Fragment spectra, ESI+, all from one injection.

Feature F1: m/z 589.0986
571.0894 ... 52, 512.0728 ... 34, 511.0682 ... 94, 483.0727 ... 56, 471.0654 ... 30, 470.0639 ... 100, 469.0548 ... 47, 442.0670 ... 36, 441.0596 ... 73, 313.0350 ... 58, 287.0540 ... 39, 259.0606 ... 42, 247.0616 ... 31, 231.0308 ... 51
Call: Ion formula C30H21O13+; adduct and structure open. Retention 4.6 min.

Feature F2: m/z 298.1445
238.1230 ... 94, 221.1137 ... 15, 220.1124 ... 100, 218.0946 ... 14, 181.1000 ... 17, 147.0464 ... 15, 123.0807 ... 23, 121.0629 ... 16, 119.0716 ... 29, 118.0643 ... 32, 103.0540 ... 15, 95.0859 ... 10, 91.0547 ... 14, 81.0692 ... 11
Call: Precursor loses C2H4O2 to 238.1230. By mass alone: 103.0540 C8H7+, 81.0692 C6H9+. Retention 3.4 min.

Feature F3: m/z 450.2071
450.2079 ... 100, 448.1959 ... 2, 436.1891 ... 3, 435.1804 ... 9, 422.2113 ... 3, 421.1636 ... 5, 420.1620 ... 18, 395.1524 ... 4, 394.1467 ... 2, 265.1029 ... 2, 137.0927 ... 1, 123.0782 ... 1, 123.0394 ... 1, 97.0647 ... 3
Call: Precursor loses CO to 422.2113. By mass alone: 97.0647 C6H9O+. Retention 4.0 min.

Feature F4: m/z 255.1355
255.1352 ... 100 (C15H20NaO2+ precursor), 179.0836 ... 20, 178.0770 ... 14, 167.0815 ... 6, 157.0242 ... 6, 149.0574 ... 6 (C7H10NaO2+), 137.0955 ... 16 (C9H13O+), 135.0775 ... 7 (C7H12NaO+), 124.0824 ... 7, 123.0794 ... 24, 121.1001 ... 10 (C9H13+), 109.1010 ... 10 (C8H13+), 97.0632 ... 8, 95.0828 ... 14
Call: Best ion formula, uncertain: C15H20NaO2+. Retention 3.9 min.

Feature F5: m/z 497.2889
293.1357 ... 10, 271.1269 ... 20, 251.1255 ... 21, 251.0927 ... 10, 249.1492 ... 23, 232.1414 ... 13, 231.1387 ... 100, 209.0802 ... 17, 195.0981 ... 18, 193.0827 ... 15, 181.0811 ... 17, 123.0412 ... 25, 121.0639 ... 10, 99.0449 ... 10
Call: Ion formula C30H41O6+; adduct and structure open. This scan alone may not settle the call. Retention 4.1 min.

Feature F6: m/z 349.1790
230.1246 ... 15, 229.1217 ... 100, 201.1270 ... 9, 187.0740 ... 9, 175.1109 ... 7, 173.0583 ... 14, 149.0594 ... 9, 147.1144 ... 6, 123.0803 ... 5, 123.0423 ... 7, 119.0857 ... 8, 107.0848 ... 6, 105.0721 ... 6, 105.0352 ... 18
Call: By mass alone: 107.0848 C8H11+. Retention 5.0 min.

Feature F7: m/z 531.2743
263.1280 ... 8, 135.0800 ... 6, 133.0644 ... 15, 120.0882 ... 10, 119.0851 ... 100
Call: By mass alone: 135.0800 C9H11O+, 119.0851 C9H11+. Retention 4.5 min.

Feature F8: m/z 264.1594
264.1596 ... 100 (C15H22NO3+ precursor), 246.1485 ... 5 (C15H20NO2+ loss of H2O), 234.1123 ... 6 (C13H16NO3+ loss of C2H6), 203.1630 ... 7, 202.1586 ... 57 (C14H20N+ loss of CH2O3), 200.1432 ... 9 (C14H18N+ loss of CH2O2 + H2O), 194.0817 ... 6, 190.0868 ... 10, 186.1282 ... 5, 146.0947 ... 8, 145.0864 ... 5 (C7H13O3+), 144.0797 ... 30 (C10H10N+), 132.0798 ... 6 (C9H10N+), 130.0638 ... 7
Call: Ion C15H22NO3+, likely [M+H]+ of C15H21NO3; structure open. Retention 3.3 min.
Chance of each structure for C15H21NO3 [M+H]+: 0.22 CC(C)(C)Cc1ccc2c(c1)C(O)CCN2C(=O)O; 0.04 CCC(C)(O)CN1CCC(C(=O)O)c2ccccc21; 0.74 not listed

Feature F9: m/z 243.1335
169.0864 ... 6 (C9H13O3+ loss of C2H6N2O), 160.1091 ... 6, 132.1020 ... 22 (C6H14NO2+), 123.1182 ... 7, 123.0780 ... 15, 109.1007 ... 9 (C8H13+), 105.0716 ... 6, 102.0929 ... 10, 101.0606 ... 7, 97.0609 ... 6, 87.0999 ... 7, 86.0956 ... 59 (C5H12N+), 84.0440 ... 100 (C4H6NO+), 81.0701 ... 8 (C6H9+)
Call: Best ion formula, uncertain: C11H19N2O4+. This scan alone may not settle the call. Retention 2.5 min.

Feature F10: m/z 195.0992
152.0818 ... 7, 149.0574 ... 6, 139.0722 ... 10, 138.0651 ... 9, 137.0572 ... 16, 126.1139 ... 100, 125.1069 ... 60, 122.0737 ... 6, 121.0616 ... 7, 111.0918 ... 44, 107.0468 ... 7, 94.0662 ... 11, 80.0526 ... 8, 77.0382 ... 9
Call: By mass alone: 152.0818 C7H10N3O+, 125.1069 C7H13N2+. Retention 1.4 min.

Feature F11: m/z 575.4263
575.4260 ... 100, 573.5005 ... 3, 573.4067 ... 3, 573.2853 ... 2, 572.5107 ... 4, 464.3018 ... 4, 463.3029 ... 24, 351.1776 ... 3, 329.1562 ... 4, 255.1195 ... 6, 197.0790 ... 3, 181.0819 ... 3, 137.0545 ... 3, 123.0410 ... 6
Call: Unknown. Retention 8.0 min.

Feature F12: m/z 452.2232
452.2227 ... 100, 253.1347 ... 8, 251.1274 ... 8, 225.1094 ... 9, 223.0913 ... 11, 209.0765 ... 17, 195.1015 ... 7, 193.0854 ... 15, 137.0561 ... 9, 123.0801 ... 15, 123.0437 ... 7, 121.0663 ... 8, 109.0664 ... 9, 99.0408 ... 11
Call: Not annotated. Retention 4.1 min.

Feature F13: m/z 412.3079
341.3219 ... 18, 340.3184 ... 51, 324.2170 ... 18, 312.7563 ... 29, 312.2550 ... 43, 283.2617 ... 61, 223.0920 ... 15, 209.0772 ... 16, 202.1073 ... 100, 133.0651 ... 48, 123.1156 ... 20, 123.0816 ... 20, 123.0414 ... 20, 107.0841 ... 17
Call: Unassigned. Retention 4.9 min.

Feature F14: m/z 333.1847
230.1258 ... 8, 229.1211 ... 100 (C15H17O2+), 227.1402 ... 7, 214.1008 ... 7, 187.0740 ... 14 (C12H11O2+), 174.0600 ... 10, 173.0590 ... 27 (C11H9O2+), 169.0888 ... 7, 159.0788 ... 10, 157.1004 ... 7 (C12H13+), 123.0809 ... 8, 123.0434 ... 9, 119.0845 ... 11 (C9H11+), 105.0713 ... 7
Call: Best ion formula, uncertain: C23H25O2+. Retention 5.0 min.

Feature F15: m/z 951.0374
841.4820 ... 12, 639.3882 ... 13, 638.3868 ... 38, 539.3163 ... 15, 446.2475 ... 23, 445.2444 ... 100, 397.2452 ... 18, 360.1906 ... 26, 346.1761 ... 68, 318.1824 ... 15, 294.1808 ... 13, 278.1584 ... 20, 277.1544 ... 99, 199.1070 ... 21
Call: Unassigned. Retention 5.5 min.

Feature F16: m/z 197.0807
197.0793 ... 23 (C10H13O4+ precursor), 149.1069 ... 100, 137.0597 ... 91 (C8H9O2+ loss of C2H4O2), 133.0644 ... 51 (C9H9O+ loss of CH2O2 + H2O), 123.0894 ... 30, 122.0822 ... 23, 119.0490 ... 34 (C8H7O+ loss of C2H6O3), 109.0641 ... 33 (C7H9O+ loss of C3H4O3), 105.0685 ... 75, 95.0852 ... 53 (C7H11+), 95.0473 ... 23, 91.0546 ... 57 (C7H7+), 81.0703 ... 23 (C6H9+), 79.0541 ... 27 (C6H7+)
Call: Best ion formula, uncertain: C10H13O4+. Retention 2.6 min.

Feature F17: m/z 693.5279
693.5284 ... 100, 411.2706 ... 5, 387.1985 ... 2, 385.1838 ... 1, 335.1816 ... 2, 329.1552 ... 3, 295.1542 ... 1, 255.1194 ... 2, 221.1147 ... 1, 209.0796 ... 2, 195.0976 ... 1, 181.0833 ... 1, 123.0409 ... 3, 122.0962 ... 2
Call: By mass alone: 122.0962 C8H12N+. Retention 8.1 min.

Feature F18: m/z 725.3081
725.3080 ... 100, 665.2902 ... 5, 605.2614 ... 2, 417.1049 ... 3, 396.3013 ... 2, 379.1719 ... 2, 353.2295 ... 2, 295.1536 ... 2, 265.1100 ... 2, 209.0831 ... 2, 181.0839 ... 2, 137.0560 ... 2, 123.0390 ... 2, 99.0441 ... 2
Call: By mass alone: 99.0441 C5H7O2+. Retention 4.3 min.

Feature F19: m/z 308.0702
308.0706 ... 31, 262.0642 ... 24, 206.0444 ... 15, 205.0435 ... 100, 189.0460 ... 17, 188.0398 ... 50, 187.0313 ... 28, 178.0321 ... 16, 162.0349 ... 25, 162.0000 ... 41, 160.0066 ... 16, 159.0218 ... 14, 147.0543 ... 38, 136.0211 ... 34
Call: Precursor loses CH2O2 to 262.0642. Retention 3.1 min.

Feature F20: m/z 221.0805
221.0813 ... 68 (C12H13O4+ precursor), 207.0613 ... 10, 206.0572 ... 100 (C11H10O4+•), 205.0452 ... 6, 188.0461 ... 9, 179.0688 ... 4 (C10H11O3+ loss of C2H2O), 178.0619 ... 30 (C10H10O3+•), 177.0534 ... 24 (C10H9O3+ loss of C2H4O), 150.0668 ... 7
Call: [M+H]+ of C12H12O4; probably Eugenitin, COc1cc2oc(C)cc(=O)c2c(O)c1C or a near isomer. Class: Benzopyrans. Retention 4.4 min.
Chance of each structure for C12H12O4 [M+H]+: 0.36 Eugenitin, COc1cc2oc(C)cc(=O)c2c(O)c1C; 0.06 2,6-dimethyl-5-methoxyl-7-hydroxylchromone, COc1c(C)c(O)cc2oc(C)cc(=O)c12; 0.04 Isoeugenitin, COc1cc(O)c2c(=O)cc(C)oc2c1C; 0.54 not listed

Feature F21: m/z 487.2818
369.1463 ... 11, 271.1254 ... 10, 256.1407 ... 19, 255.1348 ... 100 (C15H20NaO2+), 253.1348 ... 8, 239.1249 ... 10 (C11H20NaO4+), 237.1419 ... 7, 237.1094 ... 11 (C11H18NaO4+), 209.0770 ... 9, 165.0901 ... 8 (C10H13O2+), 137.0569 ... 8 (C6H10NaO2+), 123.0794 ... 7, 123.0408 ... 13, 97.0645 ... 7 (C6H9O+)
Call: Best ion formula, uncertain: C30H40NaO4+. Class: Prenol lipids. Retention 3.9 min.

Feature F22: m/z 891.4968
891.4962 ... 14 (C46H67N8O10+ precursor), 873.4885 ... 10, 504.2274 ... 13, 503.2237 ... 46 (C23H31N6O7+), 486.2177 ... 37, 485.2153 ... 100 (C27H33O8+), 477.2273 ... 12, 475.2269 ... 15, 457.2212 ... 11, 437.1899 ... 33, 415.2132 ... 16 (C13H31N6O9+), 137.0560 ... 10, 123.0771 ... 13, 119.0840 ... 22
Call: Tentatively CCCCCC=CC=CC(O)CCCCCCCC(=O)NC(CCC(N)=O)C(=O)NC1C(=O)NCCC(=O)NC(Cc2c[nH]c3ccccc23)C(=O)NC(CO)C(=O)NCC(=O)OC1C or a related isomer (C46H68N8O11, [M+H-H2O]+). Class: Peptidomimetics. Retention 4.6 min.
Chance of each structure for C46H68N8O11 [M+H-H2O]+: 0.68 CCCCCC=CC=CC(O)CCCCCCCC(=O)NC(CCC(N)=O)C(=O)NC1C(=O)NCCC(=O)NC(Cc2c[nH]c3ccccc23)C(=O)NC(CO)C(=O)NCC(=O)OC1C; 0.32 not listed

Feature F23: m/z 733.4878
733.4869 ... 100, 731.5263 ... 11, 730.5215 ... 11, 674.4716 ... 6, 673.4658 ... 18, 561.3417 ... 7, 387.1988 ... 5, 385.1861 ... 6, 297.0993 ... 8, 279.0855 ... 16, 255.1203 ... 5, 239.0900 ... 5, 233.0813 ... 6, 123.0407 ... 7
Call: Precursor loses C2H4O2 to 673.4658. Retention 7.5 min.

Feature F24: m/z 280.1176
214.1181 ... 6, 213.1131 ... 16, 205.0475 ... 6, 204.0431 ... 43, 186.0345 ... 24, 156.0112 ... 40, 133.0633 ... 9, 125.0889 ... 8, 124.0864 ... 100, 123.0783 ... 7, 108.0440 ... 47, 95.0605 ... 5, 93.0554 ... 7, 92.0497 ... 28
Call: By mass alone: 124.0864 C6H10N3+, 108.0440 C6H6NO+, 95.0605 C5H7N2+. Retention 2.3 min.

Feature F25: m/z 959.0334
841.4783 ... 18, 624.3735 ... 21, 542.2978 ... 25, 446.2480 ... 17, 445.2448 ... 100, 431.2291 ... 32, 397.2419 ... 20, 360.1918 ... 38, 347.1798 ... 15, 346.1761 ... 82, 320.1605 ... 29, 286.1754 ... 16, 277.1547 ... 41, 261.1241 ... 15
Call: No annotation. Retention 5.1 min.

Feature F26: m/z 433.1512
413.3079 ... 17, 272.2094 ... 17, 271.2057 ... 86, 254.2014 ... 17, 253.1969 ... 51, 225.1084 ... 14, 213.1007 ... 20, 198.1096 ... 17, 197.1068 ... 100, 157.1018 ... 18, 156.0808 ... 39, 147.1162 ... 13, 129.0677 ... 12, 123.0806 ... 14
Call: By mass alone: 156.0808 C11H10N+, 147.1162 C11H15+. Retention 4.1 min.

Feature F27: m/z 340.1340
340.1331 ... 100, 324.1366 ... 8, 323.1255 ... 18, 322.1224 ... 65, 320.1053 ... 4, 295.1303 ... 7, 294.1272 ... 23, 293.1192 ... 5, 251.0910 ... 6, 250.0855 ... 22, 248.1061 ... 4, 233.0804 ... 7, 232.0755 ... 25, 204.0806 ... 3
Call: Precursor loses H2O to 322.1224, CH2O2 to 294.1272. Tentative formulas, best first: C23H18NO2+ (score 0.77, explains 67%). If right, neutral C23H17NO2, [M+H]+. If C23H18NO2+: fragment formulas: 322.1224 C23H16NO+, 294.1272 C22H16N+, 250.0855 C16H12NO2+, 248.1061 C17H14NO+, 232.0755 C16H10NO+, 204.0806 C15H10N+. Retention 5.0 min.

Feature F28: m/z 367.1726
235.1669 ... 22 (C13H24NaO2+), 217.1581 ... 26 (C15H21O+), 215.1436 ... 38, 209.0771 ... 13, 183.0634 ... 18, 169.1006 ... 9 (C13H13+), 161.0933 ... 10 (C9H14NaO+), 160.0833 ... 24, 159.0798 ... 100 (C11H11O+), 137.0565 ... 12 (C6H10NaO2+), 123.0809 ... 11, 123.0411 ... 18, 121.0635 ... 12 (C8H9O+), 95.0843 ... 10 (C7H11+)
Call: Best ion formula, uncertain: C17H28NaO7+. Retention 3.7 min.

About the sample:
Sample origin: Fungi
Instrument: impact HD
Preparation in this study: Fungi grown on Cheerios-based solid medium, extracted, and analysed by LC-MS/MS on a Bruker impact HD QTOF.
This injection: material: fungal culture extract; medium: Cheerios-based medium
Study: Metabolomic fungi samples grown on a Cheerios-based medium UPDATED
Repository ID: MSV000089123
